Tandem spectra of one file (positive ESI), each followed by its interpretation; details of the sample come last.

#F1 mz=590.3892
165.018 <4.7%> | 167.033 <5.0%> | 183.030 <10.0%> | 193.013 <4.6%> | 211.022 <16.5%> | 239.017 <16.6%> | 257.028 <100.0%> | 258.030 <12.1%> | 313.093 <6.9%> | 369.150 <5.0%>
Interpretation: Main product ions: 257.028 C10H9O8+, 239.017 C10H7O7+, 211.022 C9H7O6+. Best ion formula, uncertain: C30H56NO10+. (p = 0.69). RT 552 s.

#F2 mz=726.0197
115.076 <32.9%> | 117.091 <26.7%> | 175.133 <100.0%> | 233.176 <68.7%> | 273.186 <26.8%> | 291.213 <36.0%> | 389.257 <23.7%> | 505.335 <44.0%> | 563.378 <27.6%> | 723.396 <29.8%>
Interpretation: Fragments with one fitting formula: 117.091 C6H13O2+. RT 554 s.

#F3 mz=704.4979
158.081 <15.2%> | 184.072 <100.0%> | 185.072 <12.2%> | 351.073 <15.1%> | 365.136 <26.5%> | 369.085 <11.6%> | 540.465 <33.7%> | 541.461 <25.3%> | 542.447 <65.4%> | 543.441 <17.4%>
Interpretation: Neutral losses: C6H10O5 to 542.447. Fragments with one fitting formula: 158.081 C7H12NO3+. RT 555 s.

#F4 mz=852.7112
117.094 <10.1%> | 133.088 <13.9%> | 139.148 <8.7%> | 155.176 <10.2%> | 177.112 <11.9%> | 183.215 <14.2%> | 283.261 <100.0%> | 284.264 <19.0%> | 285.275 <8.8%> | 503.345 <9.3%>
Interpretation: Fragments with one fitting formula: 139.148 C10H19+. RT 556 s.

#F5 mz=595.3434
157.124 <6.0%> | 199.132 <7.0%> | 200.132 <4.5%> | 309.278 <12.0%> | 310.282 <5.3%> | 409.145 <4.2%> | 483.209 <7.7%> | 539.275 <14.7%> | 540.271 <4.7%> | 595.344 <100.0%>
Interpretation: No annotation. RT 561 s.

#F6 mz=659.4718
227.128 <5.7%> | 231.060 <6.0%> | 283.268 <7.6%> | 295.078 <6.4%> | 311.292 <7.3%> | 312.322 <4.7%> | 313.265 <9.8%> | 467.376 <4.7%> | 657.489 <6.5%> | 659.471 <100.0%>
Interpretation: Best ion formula, uncertain: C34H68NaO10+. This ion alone may not settle the call. RT 568 s.

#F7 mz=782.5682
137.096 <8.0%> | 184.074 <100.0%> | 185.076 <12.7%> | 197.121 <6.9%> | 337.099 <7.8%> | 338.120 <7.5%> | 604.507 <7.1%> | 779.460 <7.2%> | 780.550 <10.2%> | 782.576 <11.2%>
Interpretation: Best ion formula, uncertain: C44H81NO8P+. RT 569 s.

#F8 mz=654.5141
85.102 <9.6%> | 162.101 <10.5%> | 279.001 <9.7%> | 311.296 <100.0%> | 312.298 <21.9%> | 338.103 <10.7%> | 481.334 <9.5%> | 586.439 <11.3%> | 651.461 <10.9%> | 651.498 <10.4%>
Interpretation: Best ion formula, uncertain: C34H72NO10+. RT 570 s.

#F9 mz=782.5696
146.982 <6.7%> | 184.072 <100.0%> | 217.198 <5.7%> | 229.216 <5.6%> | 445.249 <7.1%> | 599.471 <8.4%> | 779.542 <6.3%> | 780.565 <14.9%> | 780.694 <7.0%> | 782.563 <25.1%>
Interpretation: Tentatively the lipid PC 36:4 (C44H80NO8P, [M+H]+). This scan alone may not settle the call. (p = 0.70). RT 570 s.

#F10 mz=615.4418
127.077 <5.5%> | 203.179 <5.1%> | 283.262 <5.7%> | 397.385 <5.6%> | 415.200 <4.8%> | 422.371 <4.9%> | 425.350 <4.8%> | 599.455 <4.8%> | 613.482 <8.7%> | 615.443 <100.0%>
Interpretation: Best ion formula, uncertain: C32H64NaO9+. This ion alone may not settle the call. RT 571 s.

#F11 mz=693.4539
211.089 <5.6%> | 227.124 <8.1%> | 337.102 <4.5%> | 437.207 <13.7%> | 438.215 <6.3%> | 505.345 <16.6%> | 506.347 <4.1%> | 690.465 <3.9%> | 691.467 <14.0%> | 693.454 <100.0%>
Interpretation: Ion formula C37H66NaO10+; adduct and structure open. This scan alone may not settle the call. RT 574 s.

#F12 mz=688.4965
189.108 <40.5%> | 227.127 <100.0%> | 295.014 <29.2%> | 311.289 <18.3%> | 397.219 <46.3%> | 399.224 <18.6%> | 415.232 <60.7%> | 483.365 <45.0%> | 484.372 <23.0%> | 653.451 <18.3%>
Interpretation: Ion formula C37H70NO10+; adduct and structure open. This scan alone may not settle the call. RT 576 s.

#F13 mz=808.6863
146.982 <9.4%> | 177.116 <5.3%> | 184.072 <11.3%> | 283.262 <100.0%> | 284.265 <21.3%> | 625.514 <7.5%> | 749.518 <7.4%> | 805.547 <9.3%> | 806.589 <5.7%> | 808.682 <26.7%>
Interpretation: [M+NH4]+ of C45H90O10; a weak lead is CCCCCCCCCCCCCCCC(=O)OCCOCCOCCOCCOCCOCCOCCOCCOCCCCCCCCCCCCC or something close to it. This scan alone may not settle the call. (p = 0.64). RT 577 s.
Ranked candidates for C45H90O10 [M+NH4]+: CCCCCCCCCCCCCCCC(=O)OCCOCCOCCOCCOCCOCCOCCOCCOCCCCCCCCCCCCC, p=0.64 | other, p=0.36

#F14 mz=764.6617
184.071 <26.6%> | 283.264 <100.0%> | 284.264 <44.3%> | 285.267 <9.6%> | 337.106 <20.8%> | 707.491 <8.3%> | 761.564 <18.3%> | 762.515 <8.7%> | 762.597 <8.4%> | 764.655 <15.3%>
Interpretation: Best ion formula, uncertain: C43H90NO9+. This scan alone may not settle the call. RT 578 s.

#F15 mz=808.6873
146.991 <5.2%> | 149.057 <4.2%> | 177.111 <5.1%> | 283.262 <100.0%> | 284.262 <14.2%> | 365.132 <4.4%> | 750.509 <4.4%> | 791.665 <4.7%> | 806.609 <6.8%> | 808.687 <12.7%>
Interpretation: [M+NH4]+ of C45H90O10; a weak lead is CCCCCCCCCCCCCCCC(=O)OCCOCCOCCOCCOCCOCCOCCOCCOCCCCCCCCCCCCC or something close to it. This scan alone may not settle the call. (p = 0.66). RT 578 s.
Ranked candidates for C45H90O10 [M+NH4]+: CCCCCCCCCCCCCCCC(=O)OCCOCCOCCOCCOCCOCCOCCOCCOCCCCCCCCCCCCC, p=0.66 | other, p=0.34

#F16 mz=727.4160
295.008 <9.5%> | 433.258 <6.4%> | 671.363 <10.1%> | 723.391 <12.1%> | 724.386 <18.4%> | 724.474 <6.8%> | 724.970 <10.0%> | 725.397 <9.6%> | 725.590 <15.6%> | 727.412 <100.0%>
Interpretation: Unknown. RT 580 s.

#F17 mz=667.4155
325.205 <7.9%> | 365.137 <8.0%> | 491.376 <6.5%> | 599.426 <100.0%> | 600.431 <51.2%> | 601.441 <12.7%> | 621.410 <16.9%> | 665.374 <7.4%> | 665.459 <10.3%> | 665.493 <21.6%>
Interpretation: Neutral losses: CH2O2 to 621.410. Best ion formula, uncertain: C38H60NaO8+. This scan alone may not settle the call. (p = 0.79). RT 588 s.

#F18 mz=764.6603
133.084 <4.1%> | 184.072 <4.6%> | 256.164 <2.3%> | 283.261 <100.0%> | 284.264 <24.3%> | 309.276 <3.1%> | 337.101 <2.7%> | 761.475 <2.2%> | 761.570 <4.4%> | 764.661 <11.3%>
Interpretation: [M+NH4]+ of C43H86O9; a weak lead is CCCCCCCCCCCCCCCC(=O)OCCOCCOCCOCCOCCOCCOCCOCCCCCCCCCCCCC or something close to it. (p = 0.52). RT 591 s.
Ranked candidates for C43H86O9 [M+NH4]+: CCCCCCCCCCCCCCCC(=O)OCCOCCOCCOCCOCCOCCOCCOCCCCCCCCCCCCC, p=0.52 | other, p=0.48

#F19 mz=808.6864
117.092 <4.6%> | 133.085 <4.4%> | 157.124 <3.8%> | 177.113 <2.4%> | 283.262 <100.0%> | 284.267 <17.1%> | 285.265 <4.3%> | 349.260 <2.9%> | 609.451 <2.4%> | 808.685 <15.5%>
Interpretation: Fragments: 283.262 C18H35O2+, 117.092 C6H13O2+. Best ion formula, uncertain: C45H94NO10+. (p = 0.59). RT 597 s.
Ranked candidates for C45H90O10 [M+NH4]+: CCCCCCCCCCCCCCCC(=O)OCCOCCOCCOCCOCCOCCOCCOCCOCCCCCCCCCCCCC, p=0.48 | other, p=0.52

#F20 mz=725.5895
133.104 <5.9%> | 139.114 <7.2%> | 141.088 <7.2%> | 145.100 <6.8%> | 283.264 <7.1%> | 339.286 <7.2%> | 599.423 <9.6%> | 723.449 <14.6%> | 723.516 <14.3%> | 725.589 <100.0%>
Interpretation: Fragments with one fitting formula: 145.100 C11H13+. RT 598 s.

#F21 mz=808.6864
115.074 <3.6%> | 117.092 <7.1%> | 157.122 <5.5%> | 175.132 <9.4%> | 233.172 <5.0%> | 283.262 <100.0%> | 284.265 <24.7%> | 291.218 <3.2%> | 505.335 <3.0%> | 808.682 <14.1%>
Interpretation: [M+NH4]+ of C45H90O10; a weak lead is CCCCCCCCCCCCCCCC(=O)OCCOCCOCCOCCOCCOCCOCCOCCOCCCCCCCCCCCCC or something close to it. This scan alone may not settle the call. (p = 0.62). RT 598 s.
Ranked candidates for C45H90O10 [M+NH4]+: CCCCCCCCCCCCCCCC(=O)OCCOCCOCCOCCOCCOCCOCCOCCOCCCCCCCCCCCCC, p=0.62 | other, p=0.38

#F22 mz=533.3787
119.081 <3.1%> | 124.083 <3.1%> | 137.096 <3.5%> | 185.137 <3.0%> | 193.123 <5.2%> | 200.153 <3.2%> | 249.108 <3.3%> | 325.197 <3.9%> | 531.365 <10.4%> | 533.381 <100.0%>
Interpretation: Best ion formula, uncertain: C30H54NaO6+. This ion alone may not settle the call. RT 599 s.

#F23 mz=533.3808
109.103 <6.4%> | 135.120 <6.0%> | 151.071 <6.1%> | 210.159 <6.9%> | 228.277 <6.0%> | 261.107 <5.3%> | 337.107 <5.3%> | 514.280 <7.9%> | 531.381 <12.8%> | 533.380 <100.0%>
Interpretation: Best ion formula, uncertain: C30H54NaO6+. This ion alone may not settle the call. RT 600 s.

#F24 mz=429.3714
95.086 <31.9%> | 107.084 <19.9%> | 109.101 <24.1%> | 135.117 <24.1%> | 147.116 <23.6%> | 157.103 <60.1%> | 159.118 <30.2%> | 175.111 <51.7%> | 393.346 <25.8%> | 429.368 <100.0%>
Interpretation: Fragments with one fitting formula: 147.116 C11H15+, 135.117 C10H15+, 109.101 C8H13+. RT 605 s.

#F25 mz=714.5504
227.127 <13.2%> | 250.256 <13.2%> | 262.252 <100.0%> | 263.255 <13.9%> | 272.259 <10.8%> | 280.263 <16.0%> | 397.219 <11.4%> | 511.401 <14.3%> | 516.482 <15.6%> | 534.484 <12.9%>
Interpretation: Main product ions: 534.484 C34H64NO3+, 280.263 C18H34NO+, 262.252 C18H32N+, 227.127 C12H19O4+. Likely the lipid HexCer 34:2;O3 (C40H75NO9, [M+H]+). (p = 0.74). RT 606 s.

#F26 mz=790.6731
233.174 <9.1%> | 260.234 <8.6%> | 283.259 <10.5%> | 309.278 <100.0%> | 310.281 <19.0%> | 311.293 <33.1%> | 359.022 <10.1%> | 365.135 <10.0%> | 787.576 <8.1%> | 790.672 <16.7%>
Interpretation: Best ion formula, uncertain: C45H92NO9+. This scan alone may not settle the call. (p = 0.71). RT 606 s.

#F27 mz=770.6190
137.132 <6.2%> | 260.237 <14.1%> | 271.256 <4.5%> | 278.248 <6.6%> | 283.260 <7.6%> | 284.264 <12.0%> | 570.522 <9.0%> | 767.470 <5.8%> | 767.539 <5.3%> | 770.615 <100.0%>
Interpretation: Fragments with one fitting formula: 137.132 C10H17+. RT 607 s.

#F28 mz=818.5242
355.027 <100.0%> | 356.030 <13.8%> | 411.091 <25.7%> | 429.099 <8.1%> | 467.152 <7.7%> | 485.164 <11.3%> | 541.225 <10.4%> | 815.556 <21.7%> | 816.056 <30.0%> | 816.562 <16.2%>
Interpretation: Best ion formula, uncertain: C42H76NO14+. This ion alone may not settle the call. (p = 0.80). RT 610 s.

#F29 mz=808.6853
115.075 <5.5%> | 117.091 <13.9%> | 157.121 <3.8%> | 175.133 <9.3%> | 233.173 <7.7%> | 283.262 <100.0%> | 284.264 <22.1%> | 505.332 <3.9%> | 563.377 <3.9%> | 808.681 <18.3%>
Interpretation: [M+NH4]+ of C45H90O10; a weak lead is CCCCCCCCCCCCCCCC(=O)OCCOCCOCCOCCOCCOCCOCCOCCOCCCCCCCCCCCCC or something close to it. This scan alone may not settle the call. (p = 0.70). RT 610 s.
Ranked candidates for C45H90O10 [M+NH4]+: CCCCCCCCCCCCCCCC(=O)OCCOCCOCCOCCOCCOCCOCCOCCOCCCCCCCCCCCCC, p=0.70 | other, p=0.30

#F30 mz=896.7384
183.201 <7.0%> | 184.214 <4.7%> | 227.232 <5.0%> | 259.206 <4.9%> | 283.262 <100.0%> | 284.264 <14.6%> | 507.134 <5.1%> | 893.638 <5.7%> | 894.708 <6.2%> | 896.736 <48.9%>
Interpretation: Best ion formula, uncertain: C58H99NNaO4+. This ion alone may not settle the call. (p = 0.52). RT 610 s.

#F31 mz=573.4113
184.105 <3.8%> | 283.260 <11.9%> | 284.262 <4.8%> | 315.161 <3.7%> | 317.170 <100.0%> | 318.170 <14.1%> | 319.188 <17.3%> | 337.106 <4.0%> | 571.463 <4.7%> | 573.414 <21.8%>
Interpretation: Best ion formula, uncertain: C33H58NaO6+. This scan alone may not settle the call. (p = 0.79). RT 611 s.

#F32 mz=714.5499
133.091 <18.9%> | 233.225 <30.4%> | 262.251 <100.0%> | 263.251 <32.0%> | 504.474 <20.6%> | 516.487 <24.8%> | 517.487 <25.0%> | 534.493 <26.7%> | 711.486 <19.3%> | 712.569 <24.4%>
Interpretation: Peaks explained: 504.474 C33H62NO2+, 262.251 C18H32N+, 233.225 C17H29+. Likely formula C40H75NO9 ([M+H]+, ion C40H76NO9+). RT 611 s.

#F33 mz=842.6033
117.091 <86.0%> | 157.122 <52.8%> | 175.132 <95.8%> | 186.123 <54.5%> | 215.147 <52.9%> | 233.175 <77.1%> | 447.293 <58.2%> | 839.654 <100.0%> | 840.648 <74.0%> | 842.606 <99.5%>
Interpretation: Fragments with one fitting formula: 157.122 C9H17O2+. RT 614 s.

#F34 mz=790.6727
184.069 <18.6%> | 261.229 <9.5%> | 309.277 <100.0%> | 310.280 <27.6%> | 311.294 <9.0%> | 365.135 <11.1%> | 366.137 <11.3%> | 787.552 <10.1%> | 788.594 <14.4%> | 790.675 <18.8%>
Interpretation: Likely formula C45H88O9 ([M+NH4]+, ion C45H92NO9+). This scan alone may not settle the call. (p = 0.73). RT 614 s.
Ranked candidates for C45H88O9 [M+NH4]+: CCCCCCCCC=CCCCCCCCC(=O)OCCOCCOCCOCCOCCOCCOCCOCCCCCCCCCCCCC (in silico), p=0.15 | other, p=0.85

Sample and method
Species: Homo sapiens
Instrument: maXis
Study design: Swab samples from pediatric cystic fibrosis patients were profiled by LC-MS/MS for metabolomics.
Method: maXis LC-MS/MS
Clinical group: pediatric cystic fibrosis
Project: Pediatric CF samples
Tags: Cystic fibrosis, pediatric
